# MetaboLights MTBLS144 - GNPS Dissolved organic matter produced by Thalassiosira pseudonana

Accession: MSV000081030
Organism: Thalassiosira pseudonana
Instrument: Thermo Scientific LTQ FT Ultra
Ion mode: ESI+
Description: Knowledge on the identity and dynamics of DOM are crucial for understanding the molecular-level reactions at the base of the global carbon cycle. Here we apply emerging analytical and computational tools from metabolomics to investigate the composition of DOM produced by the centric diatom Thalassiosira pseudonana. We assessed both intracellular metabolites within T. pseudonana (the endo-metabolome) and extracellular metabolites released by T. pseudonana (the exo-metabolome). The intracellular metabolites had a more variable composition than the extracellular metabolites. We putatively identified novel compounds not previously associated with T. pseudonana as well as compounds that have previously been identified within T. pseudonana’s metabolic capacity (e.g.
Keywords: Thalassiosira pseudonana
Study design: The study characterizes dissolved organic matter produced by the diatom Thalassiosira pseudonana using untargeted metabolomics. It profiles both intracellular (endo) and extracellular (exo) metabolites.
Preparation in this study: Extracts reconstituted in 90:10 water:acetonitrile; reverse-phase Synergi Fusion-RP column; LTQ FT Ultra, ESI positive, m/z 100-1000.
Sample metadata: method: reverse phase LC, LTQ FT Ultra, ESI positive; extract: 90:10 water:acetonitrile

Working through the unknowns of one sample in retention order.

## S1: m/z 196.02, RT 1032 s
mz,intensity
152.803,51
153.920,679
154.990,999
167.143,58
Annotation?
Likely inorganic or metal-containing ion. This scan alone may not settle the call.

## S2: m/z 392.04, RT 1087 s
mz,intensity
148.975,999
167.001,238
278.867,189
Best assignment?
Likely inorganic or metal-containing ion.

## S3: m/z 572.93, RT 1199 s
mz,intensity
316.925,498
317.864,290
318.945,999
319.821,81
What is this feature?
Likely inorganic or metal-containing ion.

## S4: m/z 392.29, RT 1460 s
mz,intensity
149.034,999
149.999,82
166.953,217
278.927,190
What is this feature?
Likely siloxane background ion. This scan alone may not settle the call.

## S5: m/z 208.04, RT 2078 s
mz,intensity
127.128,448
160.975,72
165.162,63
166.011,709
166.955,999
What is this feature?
Likely inorganic or metal-containing ion. This scan alone may not settle the call.
